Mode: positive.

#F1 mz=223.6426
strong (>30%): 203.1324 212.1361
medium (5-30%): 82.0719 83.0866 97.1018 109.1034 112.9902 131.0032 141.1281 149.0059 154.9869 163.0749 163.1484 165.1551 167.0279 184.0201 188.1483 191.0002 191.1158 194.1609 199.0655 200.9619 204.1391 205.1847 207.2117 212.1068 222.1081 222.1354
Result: Formula: undetermined. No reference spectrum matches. RT 9.5 min.

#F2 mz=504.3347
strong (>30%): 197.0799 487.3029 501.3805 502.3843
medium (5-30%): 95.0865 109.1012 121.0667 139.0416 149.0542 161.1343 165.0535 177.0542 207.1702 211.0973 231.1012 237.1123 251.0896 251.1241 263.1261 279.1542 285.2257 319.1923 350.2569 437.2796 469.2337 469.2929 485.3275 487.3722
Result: Small ions: 109.1012 C8H13+, 95.0865 C7H11+. Formula: undetermined. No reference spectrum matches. RT 9.6 min.

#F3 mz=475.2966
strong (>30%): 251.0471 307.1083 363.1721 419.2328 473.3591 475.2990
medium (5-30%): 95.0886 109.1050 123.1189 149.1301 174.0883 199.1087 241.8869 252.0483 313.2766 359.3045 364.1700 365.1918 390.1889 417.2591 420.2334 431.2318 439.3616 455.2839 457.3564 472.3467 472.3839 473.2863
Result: C28H44O4P+; most likely C28H43O4P as [M+H]+. No structure assigned. Likely class: Organic phosphoric acids and derivatives. RT 9.6 min.
Peaks: 199.1087: C7H20O4P+ | 251.0471: C12H12O4P+ | 307.1083: C16H20O4P+ | 363.1721: C20H28O4P+ | 419.2328: C24H36O4P+ | 475.2990: C28H44O4P+ (precursor)
Structure candidates for C28H43O4P [M+H]+, most likely first: CC(C)(C)CC(C)(C)c1ccc(OP(=O)(O)Oc2ccc(C(C)(C)CC(C)(C)C)cc2)cc1, p=0.12 | bis(2,4-ditert-butylphenyl) hydrogen phosphate, CC(C)(C)c1ccc(OP(=O)(O)Oc2ccc(C(C)(C)C)cc2C(C)(C)C)c(C(C)(C)C)c1, p=0.05 | something else, p=0.83

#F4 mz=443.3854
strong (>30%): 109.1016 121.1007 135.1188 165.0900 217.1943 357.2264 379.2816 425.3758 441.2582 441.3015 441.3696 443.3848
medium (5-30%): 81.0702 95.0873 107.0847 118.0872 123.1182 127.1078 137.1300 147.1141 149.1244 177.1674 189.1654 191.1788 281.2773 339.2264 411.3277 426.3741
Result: Neutral losses: H2O to 425.3758. Small ions: 121.1007 C9H13+, 118.0872 C5H12NO2+, 109.1016 C8H13+, 107.0847 C8H11+, 81.0702 C6H9+. Formula: undetermined. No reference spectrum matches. RT 9.9 min.

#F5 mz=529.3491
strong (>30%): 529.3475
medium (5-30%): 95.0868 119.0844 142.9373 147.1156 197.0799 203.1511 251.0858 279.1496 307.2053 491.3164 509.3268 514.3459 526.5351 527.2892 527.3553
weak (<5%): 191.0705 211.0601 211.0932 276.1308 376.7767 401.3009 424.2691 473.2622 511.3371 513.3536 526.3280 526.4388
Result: Ion formula probably C30H50NaO6+. This scan alone may not settle the call. RT 10.0 min.

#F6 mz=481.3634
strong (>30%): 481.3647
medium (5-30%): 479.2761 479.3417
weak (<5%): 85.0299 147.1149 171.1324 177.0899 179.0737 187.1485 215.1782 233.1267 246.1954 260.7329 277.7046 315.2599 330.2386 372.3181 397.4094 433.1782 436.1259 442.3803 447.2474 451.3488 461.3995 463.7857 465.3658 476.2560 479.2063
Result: Ion formula probably C30H50NaO3+. This ion alone may not settle the call. RT 10.0 min.

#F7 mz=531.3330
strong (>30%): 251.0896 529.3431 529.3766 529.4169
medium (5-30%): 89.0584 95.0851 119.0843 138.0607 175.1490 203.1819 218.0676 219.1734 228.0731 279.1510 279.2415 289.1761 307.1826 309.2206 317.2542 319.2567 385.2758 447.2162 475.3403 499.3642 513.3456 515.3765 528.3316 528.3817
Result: Neutral losses: C6H10O4 to 385.2758. Small ions: 95.0851 C7H11+. Formula: undetermined. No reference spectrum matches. RT 10.4 min.

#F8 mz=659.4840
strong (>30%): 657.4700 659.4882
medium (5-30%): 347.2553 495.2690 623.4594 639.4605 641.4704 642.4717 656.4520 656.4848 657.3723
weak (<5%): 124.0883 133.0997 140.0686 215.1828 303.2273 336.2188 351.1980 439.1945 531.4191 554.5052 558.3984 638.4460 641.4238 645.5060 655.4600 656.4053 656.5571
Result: Ion formula probably C40H67O7+. This scan alone may not settle the call. RT 10.6 min.

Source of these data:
Species: Mus musculus
Acquired on: maXis
Method: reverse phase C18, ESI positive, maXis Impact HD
Strain: FVB
Health: NASH driven HCC, TGFbrko
Material: feces
Extract: ethanol-water (9:1)
Time: 5 months
Treatment: high-fat diet
Antibiotics: none
Study: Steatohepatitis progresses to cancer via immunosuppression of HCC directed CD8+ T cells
